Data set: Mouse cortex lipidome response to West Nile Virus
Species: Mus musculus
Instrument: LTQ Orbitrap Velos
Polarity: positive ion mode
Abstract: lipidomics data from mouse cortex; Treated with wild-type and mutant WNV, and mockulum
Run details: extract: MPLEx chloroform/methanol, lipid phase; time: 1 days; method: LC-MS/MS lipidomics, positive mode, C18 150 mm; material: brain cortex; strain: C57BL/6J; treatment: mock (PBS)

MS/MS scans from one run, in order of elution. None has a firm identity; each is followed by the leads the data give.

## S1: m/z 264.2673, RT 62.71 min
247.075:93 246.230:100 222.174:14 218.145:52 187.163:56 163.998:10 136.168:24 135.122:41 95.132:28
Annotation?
Best ion formula, uncertain: C18H34N+. This scan alone may not settle the call. Much of the strong signal is not assigned to this ion.

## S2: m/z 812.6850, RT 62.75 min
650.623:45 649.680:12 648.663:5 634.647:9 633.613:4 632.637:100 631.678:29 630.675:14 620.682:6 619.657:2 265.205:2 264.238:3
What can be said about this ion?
Best ion formula, uncertain: C48H92NO8+. The selected precursor is its M+2 isotope peak.

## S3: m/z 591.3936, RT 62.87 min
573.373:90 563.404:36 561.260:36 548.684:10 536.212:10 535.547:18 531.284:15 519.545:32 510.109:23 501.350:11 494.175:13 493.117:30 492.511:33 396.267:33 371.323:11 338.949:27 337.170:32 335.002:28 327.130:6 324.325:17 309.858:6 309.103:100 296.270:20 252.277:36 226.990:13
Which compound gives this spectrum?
Ion formula C38H56O3P+; adduct and structure open. This scan alone may not settle the call.

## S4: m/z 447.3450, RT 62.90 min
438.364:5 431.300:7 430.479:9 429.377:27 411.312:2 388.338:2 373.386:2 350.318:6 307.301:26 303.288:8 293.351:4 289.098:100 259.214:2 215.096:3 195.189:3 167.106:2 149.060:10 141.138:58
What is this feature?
Best ion formula, uncertain: C28H47O4+. Much of the strong signal is not assigned to this ion.

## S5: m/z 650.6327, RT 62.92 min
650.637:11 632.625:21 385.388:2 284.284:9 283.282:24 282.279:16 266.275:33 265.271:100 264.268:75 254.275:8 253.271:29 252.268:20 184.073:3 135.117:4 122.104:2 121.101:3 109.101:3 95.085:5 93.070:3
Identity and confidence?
Best ion formula, uncertain: C42H82NO3+. The selected precursor is its M+2 isotope peak.

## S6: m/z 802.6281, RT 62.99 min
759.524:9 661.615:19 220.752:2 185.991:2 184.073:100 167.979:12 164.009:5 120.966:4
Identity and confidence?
Best ion formula, uncertain: C45H89NO8P+. This scan alone may not settle the call. Estimated probability 0.70.
Fragment ions: 184.073 C5H15NO4P+; 661.615 C43H81O4+ loss of C2H8NO4P

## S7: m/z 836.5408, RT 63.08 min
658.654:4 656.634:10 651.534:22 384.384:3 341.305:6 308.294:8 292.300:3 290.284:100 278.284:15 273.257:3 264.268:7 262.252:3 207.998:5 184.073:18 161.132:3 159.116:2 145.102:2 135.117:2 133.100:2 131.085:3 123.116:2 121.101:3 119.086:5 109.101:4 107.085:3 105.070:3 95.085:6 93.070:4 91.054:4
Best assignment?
C46H79NO10P+; most likely C46H78NO10P as [M+H]+. No structure assigned. Class: Glycerophospholipids. Estimated probability 0.89.
Fragment ions: 93.070 C7H9+; 95.085 C7H11+; 109.101 C8H13+; 119.086 C9H11+; 184.073 C5H15NO4P+; 264.268 C18H34N+; 278.284 C19H36N+; 290.284 C20H36N+; 308.294 C20H38NO+; 341.305 C21H41O3+

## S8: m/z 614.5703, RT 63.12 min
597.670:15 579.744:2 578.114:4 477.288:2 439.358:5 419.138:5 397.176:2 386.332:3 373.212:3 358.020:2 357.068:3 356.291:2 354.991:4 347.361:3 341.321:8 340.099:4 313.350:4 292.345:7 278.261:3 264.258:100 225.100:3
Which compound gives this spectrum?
Best ion formula, uncertain: C37H76NO5+. This scan alone may not settle the call. Much of the strong signal is not assigned to this ion.

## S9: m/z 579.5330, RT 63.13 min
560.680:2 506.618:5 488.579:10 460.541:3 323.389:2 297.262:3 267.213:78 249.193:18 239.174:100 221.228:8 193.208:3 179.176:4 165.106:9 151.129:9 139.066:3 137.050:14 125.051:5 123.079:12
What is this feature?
Ion formula C37H71O4+; adduct and structure open. This scan alone may not settle the call.

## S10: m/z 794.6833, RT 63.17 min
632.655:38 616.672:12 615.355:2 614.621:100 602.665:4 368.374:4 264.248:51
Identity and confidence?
Probably HexCer 42:1;O2, C48H93NO8, as [M+H-H2O]+. Estimated probability 0.72.
Fragment ions: 614.621 C42H80NO+ loss of C6H12O6; 616.672 C43H86N+ loss of C5H6O7

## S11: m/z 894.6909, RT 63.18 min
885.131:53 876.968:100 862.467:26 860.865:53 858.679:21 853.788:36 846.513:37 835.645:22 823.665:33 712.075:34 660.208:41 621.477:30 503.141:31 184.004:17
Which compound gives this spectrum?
Best ion formula, uncertain: C52H97NO8P+. This scan alone may not settle the call.

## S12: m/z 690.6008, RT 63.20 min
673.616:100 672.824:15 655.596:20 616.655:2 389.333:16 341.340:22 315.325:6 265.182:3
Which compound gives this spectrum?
Best ion formula, uncertain: C43H80NO5+. This scan alone may not settle the call. Much of the strong signal is not assigned to this ion.

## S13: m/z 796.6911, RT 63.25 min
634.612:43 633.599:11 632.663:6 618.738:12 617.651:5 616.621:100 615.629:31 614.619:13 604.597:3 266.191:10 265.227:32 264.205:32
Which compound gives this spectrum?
Best ion formula, uncertain: C48H92NO7+. The selected precursor is its M+2 isotope peak.

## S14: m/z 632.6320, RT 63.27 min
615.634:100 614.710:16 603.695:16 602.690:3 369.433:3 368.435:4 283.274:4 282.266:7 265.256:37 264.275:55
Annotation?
Ion formula C42H82NO2+; adduct and structure open. This scan alone may not settle the call. Much of the strong signal is not assigned to this ion.

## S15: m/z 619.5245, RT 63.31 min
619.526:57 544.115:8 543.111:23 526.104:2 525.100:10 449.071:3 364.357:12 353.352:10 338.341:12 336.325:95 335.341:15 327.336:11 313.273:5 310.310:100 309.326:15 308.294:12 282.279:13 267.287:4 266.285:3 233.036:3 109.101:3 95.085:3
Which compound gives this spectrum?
Best ion formula, uncertain: C37H72NaO5+. This scan alone may not settle the call. Much of the strong signal is not assigned to this ion.
